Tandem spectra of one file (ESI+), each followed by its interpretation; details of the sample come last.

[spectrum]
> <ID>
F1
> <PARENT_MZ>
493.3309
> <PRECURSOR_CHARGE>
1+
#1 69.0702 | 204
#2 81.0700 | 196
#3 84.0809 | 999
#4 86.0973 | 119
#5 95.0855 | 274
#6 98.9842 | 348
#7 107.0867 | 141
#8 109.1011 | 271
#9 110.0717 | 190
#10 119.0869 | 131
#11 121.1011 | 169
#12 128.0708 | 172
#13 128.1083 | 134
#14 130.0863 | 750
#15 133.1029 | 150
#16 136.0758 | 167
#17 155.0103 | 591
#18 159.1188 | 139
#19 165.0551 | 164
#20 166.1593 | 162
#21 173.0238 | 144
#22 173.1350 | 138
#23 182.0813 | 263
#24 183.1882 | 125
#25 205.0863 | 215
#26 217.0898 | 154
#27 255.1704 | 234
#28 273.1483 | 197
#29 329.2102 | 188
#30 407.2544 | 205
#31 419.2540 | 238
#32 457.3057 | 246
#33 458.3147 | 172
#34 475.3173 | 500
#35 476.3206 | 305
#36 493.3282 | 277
C27H45N2O6+; most likely C27H44N2O6 as [M+H]+. No structure assigned. (p = 0.74). tR 227 s.
Peak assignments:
493.3282: C27H45N2O6+ (precursor)
475.3173: C27H43N2O5+ (H2O lost)
457.3057: C27H41N2O4+ (2 H2O lost)
419.2540: C23H35N2O5+ (C4H10O lost)
407.2544: C22H35N2O5+ (C5H10O lost)
329.2102: C21H29O3+
273.1483: C17H21O3+
255.1704: C13H23N2O3+
205.0863: C12H13O3+
182.0813: C9H12NO3+
166.1593: C11H20N+
165.0551: C9H9O3+
136.0758: C8H10NO+
130.0863: C6H12NO2+
128.1083: C7H14NO+
128.0708: C6H10NO2+
121.1011: C9H13+
119.0869: C9H11+
109.1011: C8H13+
107.0867: C8H11+
95.0855: C7H11+
86.0973: C5H12N+
84.0809: C5H10N+
81.0700: C6H9+
69.0702: C5H9+

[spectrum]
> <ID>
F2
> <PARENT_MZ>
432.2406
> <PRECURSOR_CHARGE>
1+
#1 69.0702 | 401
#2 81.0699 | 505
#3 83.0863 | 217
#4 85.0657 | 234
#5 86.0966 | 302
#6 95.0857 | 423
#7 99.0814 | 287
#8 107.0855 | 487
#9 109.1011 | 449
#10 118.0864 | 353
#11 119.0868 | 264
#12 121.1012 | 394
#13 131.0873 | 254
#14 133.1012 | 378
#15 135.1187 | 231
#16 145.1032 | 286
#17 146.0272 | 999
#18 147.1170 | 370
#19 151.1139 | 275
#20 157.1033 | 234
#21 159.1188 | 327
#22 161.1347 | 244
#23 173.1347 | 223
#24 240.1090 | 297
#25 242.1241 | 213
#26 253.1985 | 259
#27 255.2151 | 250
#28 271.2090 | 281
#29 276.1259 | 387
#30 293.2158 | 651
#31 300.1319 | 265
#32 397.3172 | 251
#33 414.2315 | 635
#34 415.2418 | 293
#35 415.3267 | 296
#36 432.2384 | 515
Ion formula probably C21H38NO6S+. (p = 0.53). tR 217 s.
Peak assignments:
432.2384: C21H38NO6S+ (precursor)
414.2315: C21H36NO5S+ (H2O lost)
293.2158: C15H33O3S+
276.1259: C12H22NO4S+
271.2090: C16H31OS+
255.2151: C16H31S+
253.1985: C16H29S+
173.1347: C10H21S+
161.1347: C9H21S+
147.1170: C11H15+
146.0272: C5H8NO2S+
133.1012: C10H13+
121.1012: C9H13+
119.0868: C9H11+
118.0864: C5H12NO2+
109.1011: C8H13+
107.0855: C8H11+
99.0814: C6H11O+
95.0857: C7H11+
86.0966: C5H12N+
85.0657: C5H9O+
83.0863: C6H11+
81.0699: C6H9+
69.0702: C5H9+

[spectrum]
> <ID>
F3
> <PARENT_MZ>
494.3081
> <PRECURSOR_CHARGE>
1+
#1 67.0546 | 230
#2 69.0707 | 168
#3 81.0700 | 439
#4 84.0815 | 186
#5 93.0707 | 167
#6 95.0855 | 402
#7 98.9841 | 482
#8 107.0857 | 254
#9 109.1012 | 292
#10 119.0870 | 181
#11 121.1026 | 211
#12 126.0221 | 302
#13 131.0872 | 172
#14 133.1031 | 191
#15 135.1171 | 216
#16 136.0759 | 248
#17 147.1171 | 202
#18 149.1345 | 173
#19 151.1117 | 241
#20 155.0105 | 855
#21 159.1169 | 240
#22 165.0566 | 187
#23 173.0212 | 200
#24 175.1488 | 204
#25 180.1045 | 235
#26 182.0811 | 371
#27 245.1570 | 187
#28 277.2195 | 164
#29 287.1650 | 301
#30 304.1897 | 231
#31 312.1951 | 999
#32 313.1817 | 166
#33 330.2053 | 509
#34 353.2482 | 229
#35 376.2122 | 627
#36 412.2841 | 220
Ion formula probably C27H44NO7+. This scan alone may not settle the call. (p = 0.67). tR 222 s.
Peak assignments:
412.2841: C26H38NO3+ (CH6O4 lost)
376.2122: C21H30NO5+
353.2482: C24H33O2+
330.2053: C20H28NO3+
304.1897: C18H26NO3+
287.1650: C18H23O3+
182.0811: C9H12NO3+
175.1488: C13H19+
159.1169: C12H15+
151.1117: C10H15O+
147.1171: C11H15+
136.0759: C8H10NO+
135.1171: C10H15+
109.1012: C8H13+
107.0857: C8H11+
95.0855: C7H11+
93.0707: C7H9+
84.0815: C5H10N+
81.0700: C6H9+
69.0707: C5H9+
67.0546: C5H7+

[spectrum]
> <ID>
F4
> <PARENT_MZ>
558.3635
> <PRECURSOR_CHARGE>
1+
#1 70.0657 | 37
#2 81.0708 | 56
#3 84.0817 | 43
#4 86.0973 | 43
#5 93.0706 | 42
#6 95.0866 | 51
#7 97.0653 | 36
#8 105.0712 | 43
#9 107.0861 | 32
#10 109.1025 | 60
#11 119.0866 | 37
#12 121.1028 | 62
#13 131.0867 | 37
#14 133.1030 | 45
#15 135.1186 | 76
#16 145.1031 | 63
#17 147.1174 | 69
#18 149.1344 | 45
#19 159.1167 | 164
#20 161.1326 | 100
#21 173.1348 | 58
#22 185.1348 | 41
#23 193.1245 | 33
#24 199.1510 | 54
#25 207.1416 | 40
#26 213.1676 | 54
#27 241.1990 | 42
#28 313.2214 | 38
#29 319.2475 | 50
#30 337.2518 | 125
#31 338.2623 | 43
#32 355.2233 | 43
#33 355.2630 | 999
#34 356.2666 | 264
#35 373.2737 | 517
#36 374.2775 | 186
C29H52NO9+; most likely C29H48O9 as [M+NH4]+. No structure assigned. Much of the strong signal is not assigned to this ion. tR 226 s.

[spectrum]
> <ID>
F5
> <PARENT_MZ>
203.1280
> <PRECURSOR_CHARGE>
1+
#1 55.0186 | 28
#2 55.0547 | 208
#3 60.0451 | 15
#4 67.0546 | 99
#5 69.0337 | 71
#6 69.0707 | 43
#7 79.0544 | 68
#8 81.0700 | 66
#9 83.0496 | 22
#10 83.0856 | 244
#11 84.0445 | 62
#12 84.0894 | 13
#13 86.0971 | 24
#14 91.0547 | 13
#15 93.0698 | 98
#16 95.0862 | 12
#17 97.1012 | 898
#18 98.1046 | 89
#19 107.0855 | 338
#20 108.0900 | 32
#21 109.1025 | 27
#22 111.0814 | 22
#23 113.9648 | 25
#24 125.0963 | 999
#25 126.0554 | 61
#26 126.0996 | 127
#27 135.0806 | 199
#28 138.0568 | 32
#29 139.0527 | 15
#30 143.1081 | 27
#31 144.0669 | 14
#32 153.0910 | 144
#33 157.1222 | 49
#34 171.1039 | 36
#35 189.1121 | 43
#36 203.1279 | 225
[M+H]+ of C10H18O4; best candidate, uncertain: COC(=O)CCCCCCCC(=O)O. (p = 0.66). tR 219 s.
Peak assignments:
203.1279: C10H19O4+ (precursor)
189.1121: C9H17O4+ (CH2 lost)
157.1222: C9H17O2+ (CH2O2 lost)
153.0910: C9H13O2+ (CH6O2 lost)
135.0806: C9H11O+ (CH8O3 lost)
125.0963: C8H13O+ (C2H6O3 lost)
107.0855: C8H11+ (C2H8O4 lost)
97.1012: C7H13+
93.0698: C7H9+
83.0856: C6H11+
81.0700: C6H9+
79.0544: C6H7+
69.0707: C5H9+
69.0337: C4H5O+
67.0546: C5H7+
55.0547: C4H7+
Possible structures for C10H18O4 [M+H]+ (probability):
COC(=O)CCCCCCCC(=O)O (66%)
Sebacic acid, O=C(O)CCCCCCCCC(=O)O (9%)
not listed (25%)

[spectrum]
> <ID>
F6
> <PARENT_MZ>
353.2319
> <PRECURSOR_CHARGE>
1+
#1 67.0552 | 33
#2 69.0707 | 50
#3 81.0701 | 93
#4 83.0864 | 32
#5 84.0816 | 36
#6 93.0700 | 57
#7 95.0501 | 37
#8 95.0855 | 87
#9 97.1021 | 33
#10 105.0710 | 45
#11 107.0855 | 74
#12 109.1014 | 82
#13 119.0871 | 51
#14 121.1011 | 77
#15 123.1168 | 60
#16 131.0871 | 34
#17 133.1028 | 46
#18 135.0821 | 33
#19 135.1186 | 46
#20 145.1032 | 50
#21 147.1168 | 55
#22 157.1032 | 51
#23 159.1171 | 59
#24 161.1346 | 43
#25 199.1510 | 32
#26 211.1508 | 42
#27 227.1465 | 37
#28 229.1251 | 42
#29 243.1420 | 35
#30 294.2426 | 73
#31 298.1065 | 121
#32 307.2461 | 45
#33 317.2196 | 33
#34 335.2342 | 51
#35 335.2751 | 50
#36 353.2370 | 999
Low-mass fragments fit 159.1171 C12H15+, 147.1168 C11H15+, 123.1168 C9H15+, 121.1011 C9H13+, 109.1014 C8H13+, 107.0855 C8H11+, 105.0710 C8H9+, 97.1021 C7H13+, 95.0855 C7H11+, 95.0501 C6H7O+, 93.0700 C7H9+, 84.0816 C5H10N+, 83.0864 C6H11+, 81.0701 C6H9+, 69.0707 C5H9+, 67.0552 C5H7+. Often a marker: 84.0816 (lysine or pipecolate immonium); isomers are possible. tR 219 s.

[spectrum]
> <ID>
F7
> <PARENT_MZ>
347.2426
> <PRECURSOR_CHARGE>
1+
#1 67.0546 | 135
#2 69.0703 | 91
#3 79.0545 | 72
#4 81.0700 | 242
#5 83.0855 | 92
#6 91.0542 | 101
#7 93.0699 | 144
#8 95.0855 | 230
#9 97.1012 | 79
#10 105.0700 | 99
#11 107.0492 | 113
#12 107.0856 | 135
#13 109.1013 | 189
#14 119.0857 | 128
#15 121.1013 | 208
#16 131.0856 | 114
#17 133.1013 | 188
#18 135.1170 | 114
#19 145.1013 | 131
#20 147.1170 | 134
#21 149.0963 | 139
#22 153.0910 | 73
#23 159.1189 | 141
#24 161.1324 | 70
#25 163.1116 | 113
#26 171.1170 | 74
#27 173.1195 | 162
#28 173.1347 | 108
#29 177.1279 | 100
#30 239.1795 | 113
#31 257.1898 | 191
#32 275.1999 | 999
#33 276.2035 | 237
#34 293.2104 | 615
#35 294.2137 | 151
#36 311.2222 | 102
C18H35O6+; most likely C18H34O6 as [M+H]+. No structure assigned. Likely class: Fatty Acyls. (p = 1.00). tR 221 s.
Peak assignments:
311.2222: C18H31O4+ (2 H2O lost)
293.2104: C18H29O3+ (3 H2O lost)
275.1999: C18H27O2+ (H8O4 lost)
257.1898: C18H25O+ (H10O5 lost)
177.1279: C12H17O+
171.1170: C13H15+
163.1116: C11H15O+
161.1324: C12H17+
153.0910: C9H13O2+
149.0963: C10H13O+
147.1170: C11H15+
145.1013: C11H13+
135.1170: C10H15+
133.1013: C10H13+
131.0856: C10H11+
121.1013: C9H13+
119.0857: C9H11+
109.1013: C8H13+
107.0856: C8H11+
107.0492: C7H7O+
105.0700: C8H9+
97.1012: C7H13+
95.0855: C7H11+
93.0699: C7H9+
91.0542: C7H7+
83.0855: C6H11+
81.0700: C6H9+
79.0545: C6H7+
69.0703: C5H9+
67.0546: C5H7+
Possible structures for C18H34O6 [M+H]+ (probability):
Phloionic acid, O=C(O)CCCCCCCC(O)C(O)CCCCCCCC(=O)O (30%)
not listed (70%)

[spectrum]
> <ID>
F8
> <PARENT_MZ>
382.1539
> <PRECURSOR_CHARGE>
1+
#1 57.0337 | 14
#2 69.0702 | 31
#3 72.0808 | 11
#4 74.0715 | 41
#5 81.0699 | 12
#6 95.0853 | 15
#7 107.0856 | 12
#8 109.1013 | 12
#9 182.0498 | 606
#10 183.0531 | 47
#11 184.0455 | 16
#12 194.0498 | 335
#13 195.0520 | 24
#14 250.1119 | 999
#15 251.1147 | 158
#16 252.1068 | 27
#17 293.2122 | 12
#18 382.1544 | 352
Likely CSc1nc(NCC=C(C)C)c2ncn(C3OC(CO)C(O)C3O)c2n1 (C16H23N5O4S, [M+H]+). Likely class: Purine nucleosides. (p = 0.75). tR 225 s.
Peak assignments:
382.1544: C16H24N5O4S+ (precursor)
250.1119: C11H16N5S+
Possible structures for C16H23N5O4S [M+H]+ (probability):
CSc1nc(NCC=C(C)C)c2ncn(C3OC(CO)C(O)C3O)c2n1 (75%)
not listed (25%)

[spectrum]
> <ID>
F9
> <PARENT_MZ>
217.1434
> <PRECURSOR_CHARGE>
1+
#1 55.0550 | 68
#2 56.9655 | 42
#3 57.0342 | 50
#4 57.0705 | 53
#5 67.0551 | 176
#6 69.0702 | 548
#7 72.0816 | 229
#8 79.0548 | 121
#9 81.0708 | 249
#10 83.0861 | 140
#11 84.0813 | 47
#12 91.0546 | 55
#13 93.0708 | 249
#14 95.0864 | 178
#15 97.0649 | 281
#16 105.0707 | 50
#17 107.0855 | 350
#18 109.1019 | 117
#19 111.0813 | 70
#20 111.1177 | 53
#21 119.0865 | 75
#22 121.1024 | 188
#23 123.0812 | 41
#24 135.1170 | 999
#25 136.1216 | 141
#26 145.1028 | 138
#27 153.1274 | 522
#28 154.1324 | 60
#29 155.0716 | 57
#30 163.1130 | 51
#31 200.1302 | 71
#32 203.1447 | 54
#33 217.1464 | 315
Likely Undecanedioic acid, O=C(O)CCCCCCCCCC(=O)O (C11H20O4, [M+H]+). (p = 0.84). tR 220 s.
Peak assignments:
163.1130: C11H15O+ (3 H2O lost)
155.0716: C8H11O3+ (C3H10O lost)
153.1274: C10H17O+ (CH2O2 + H2O lost)
135.1170: C10H15+ (CH6O4 lost)
123.0812: C8H11O+ (C3H10O3 lost)
121.1024: C9H13+ (C2H8O4 lost)
119.0865: C9H11+ (C2H10O4 lost)
111.1177: C8H15+
111.0813: C7H11O+
109.1019: C8H13+
107.0855: C8H11+
105.0707: C8H9+
97.0649: C6H9O+
95.0864: C7H11+
93.0708: C7H9+
91.0546: C7H7+
83.0861: C6H11+
81.0708: C6H9+
79.0548: C6H7+
69.0702: C5H9+
67.0551: C5H7+
57.0705: C4H9+
57.0342: C3H5O+
55.0550: C4H7+
Possible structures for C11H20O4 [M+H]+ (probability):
Undecanedioic acid, O=C(O)CCCCCCCCCC(=O)O (84%)
not listed (16%)

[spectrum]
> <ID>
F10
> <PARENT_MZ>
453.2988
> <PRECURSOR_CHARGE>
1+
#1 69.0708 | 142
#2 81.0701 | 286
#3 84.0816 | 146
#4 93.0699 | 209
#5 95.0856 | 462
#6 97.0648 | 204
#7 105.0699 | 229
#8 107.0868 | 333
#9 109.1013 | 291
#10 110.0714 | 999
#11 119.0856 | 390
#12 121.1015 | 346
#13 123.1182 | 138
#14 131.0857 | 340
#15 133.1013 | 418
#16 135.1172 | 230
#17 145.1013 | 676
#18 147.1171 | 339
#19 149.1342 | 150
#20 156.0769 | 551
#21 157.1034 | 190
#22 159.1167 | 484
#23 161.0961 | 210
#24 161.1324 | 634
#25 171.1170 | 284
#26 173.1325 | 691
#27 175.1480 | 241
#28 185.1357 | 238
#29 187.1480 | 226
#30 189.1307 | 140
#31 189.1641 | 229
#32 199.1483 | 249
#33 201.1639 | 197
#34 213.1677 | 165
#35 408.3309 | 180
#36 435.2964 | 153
Low-mass fragments fit 173.1325 C13H17+, 171.1170 C13H15+, 161.1324 C12H17+, 159.1167 C12H15+, 147.1171 C11H15+, 145.1013 C11H13+, 135.1172 C10H15+, 133.1013 C10H13+, 131.0857 C10H11+, 123.1182 C9H15+, 121.1015 C9H13+, 119.0856 C9H11+, 109.1013 C8H13+, 107.0868 C8H11+, 105.0699 C8H9+, 95.0856 C7H11+, 93.0699 C7H9+, 84.0816 C5H10N+, 81.0701 C6H9+, 69.0708 C5H9+. tR 223 s.

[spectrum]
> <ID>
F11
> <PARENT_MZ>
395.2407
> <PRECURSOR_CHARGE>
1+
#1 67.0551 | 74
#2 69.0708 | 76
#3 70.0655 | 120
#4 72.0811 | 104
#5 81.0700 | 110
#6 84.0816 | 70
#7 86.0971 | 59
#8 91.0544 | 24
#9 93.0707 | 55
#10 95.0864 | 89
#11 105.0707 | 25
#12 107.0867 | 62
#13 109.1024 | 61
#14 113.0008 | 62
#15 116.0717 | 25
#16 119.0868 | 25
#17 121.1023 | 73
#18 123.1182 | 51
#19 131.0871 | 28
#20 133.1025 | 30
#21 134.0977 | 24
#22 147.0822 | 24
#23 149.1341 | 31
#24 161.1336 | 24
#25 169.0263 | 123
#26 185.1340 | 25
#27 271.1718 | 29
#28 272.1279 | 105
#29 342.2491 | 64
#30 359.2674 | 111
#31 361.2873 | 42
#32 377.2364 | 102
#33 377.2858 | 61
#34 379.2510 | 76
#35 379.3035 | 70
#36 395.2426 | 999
Low-mass fragments fit 161.1336 C12H17+, 134.0977 C9H12N+, 133.1025 C10H13+, 123.1182 C9H15+, 121.1023 C9H13+, 119.0868 C9H11+, 116.0717 C5H10NO2+, 109.1024 C8H13+, 107.0867 C8H11+, 105.0707 C8H9+, 95.0864 C7H11+, 93.0707 C7H9+, 91.0544 C7H7+, 86.0971 C5H12N+, 84.0816 C5H10N+, 81.0700 C6H9+, 72.0811 C4H10N+, 70.0655 C4H8N+, 69.0708 C5H9+, 67.0551 C5H7+. Often a marker: 91.0544 (benzyl or tropylium), 86.0971 (leucine or isoleucine immonium), 84.0816 (lysine or pipecolate immonium); isomers are possible. tR 222 s.

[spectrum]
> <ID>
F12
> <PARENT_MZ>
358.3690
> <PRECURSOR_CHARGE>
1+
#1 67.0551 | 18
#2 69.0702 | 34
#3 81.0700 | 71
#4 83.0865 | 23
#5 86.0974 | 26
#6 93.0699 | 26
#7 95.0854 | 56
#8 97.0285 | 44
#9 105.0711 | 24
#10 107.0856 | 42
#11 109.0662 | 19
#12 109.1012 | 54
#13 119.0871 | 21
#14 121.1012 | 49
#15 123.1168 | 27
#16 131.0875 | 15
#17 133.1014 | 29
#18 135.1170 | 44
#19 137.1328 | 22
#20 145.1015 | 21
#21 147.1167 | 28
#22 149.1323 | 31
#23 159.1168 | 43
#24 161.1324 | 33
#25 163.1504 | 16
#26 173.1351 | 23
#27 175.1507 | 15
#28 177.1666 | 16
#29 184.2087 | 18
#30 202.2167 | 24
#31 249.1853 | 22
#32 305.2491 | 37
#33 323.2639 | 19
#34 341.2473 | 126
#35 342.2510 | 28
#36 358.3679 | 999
Ion formula probably C22H48NO2+. This scan alone may not settle the call. tR 218 s.

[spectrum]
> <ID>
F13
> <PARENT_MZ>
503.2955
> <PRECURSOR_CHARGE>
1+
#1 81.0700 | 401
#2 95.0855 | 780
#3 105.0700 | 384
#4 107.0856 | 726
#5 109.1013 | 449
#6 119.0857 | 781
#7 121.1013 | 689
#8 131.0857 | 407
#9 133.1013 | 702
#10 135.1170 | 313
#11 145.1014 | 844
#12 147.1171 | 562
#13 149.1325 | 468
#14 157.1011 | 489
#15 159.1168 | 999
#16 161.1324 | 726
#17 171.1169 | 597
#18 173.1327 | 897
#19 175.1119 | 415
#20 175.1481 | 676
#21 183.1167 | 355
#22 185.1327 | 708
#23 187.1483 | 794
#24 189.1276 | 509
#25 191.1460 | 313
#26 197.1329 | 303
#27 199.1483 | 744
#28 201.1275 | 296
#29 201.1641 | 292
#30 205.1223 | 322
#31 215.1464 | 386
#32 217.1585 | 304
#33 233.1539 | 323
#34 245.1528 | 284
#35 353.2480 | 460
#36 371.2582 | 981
Ion formula probably C29H43O7+. This scan alone may not settle the call. (p = 0.84). tR 225 s.
Peak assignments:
371.2582: C24H35O3+
353.2480: C24H33O2+
245.1528: C16H21O2+
233.1539: C15H21O2+
217.1585: C15H21O+
205.1223: C13H17O2+
201.1641: C15H21+
201.1275: C14H17O+
199.1483: C15H19+
197.1329: C15H17+
189.1276: C13H17O+
187.1483: C14H19+
185.1327: C14H17+
183.1167: C14H15+
175.1481: C13H19+
175.1119: C12H15O+
173.1327: C13H17+
171.1169: C13H15+
161.1324: C12H17+
159.1168: C12H15+
157.1011: C12H13+
149.1325: C11H17+
147.1171: C11H15+
145.1014: C11H13+
135.1170: C10H15+
133.1013: C10H13+
131.0857: C10H11+
121.1013: C9H13+
119.0857: C9H11+
109.1013: C8H13+
107.0856: C8H11+
105.0700: C8H9+
95.0855: C7H11+
81.0700: C6H9+

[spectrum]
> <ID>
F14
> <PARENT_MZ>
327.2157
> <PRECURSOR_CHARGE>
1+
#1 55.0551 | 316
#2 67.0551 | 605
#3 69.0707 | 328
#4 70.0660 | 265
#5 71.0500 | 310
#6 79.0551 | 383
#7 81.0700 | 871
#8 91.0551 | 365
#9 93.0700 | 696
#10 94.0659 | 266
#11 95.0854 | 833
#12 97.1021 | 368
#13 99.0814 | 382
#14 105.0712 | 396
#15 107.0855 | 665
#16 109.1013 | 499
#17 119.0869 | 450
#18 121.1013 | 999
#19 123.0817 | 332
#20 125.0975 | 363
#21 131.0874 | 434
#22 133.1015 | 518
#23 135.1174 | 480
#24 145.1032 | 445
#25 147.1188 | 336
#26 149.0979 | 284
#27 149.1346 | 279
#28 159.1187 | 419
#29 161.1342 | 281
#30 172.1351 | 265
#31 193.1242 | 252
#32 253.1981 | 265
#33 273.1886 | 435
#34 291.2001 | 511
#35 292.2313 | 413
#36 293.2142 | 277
Low-mass fragments fit 135.1174 C10H15+, 133.1015 C10H13+, 125.0975 C8H13O+, 123.0817 C8H11O+, 121.1013 C9H13+, 119.0869 C9H11+, 109.1013 C8H13+, 107.0855 C8H11+, 105.0712 C8H9+, 99.0814 C6H11O+, 97.1021 C7H13+, 95.0854 C7H11+, 94.0659 C6H8N+, 93.0700 C7H9+, 91.0551 C7H7+, 81.0700 C6H9+, 79.0551 C6H7+, 71.0500 C4H7O+, 70.0660 C4H8N+, 69.0707 C5H9+, 67.0551 C5H7+, 55.0551 C4H7+. Often a marker: 91.0551 (benzyl or tropylium), 70.0660 (proline immonium); isomers are possible. tR 218 s.

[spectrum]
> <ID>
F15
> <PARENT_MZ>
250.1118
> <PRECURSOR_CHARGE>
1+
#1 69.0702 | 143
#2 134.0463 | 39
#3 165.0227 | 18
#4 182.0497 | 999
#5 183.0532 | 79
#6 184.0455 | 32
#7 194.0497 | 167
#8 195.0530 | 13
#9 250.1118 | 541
[M+H]+ of C11H15N5S; best candidate, uncertain: N-(3-methylbut-2-enyl)-2-methylsulfanyl-7H-purin-6-amine, CSc1nc(NCC=C(C)C)c2[nH]cnc2n1. (p = 0.62). tR 221 s.
Peak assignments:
250.1118: C11H16N5S+ (precursor)
194.0497: C7H8N5S+ (C4H8 lost)
182.0497: C6H8N5S+ (C5H8 lost)
69.0702: C5H9+
Possible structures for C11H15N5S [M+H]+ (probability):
N-(3-methylbut-2-enyl)-2-methylsulfanyl-7H-purin-6-amine, CSc1nc(NCC=C(C)C)c2[nH]cnc2n1 (62%)
not listed (38%)

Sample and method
Source: Mus musculus
Instrument: Q-Exactive
Preparation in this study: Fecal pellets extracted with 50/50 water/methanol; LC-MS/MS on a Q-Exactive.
Material: feces
Treatment: room air control
Dose: 6 weeks
Setting: On counter
Medium: high-fat diet
Time: collection 1
Extract: 50/50 water/methanol
Genotype: LDLR knockout
Latitude and longitude as deposited: 32.84 N, 117.26 W
Cage: 8
Study: Mouse Fecal Metabolites
MassIVE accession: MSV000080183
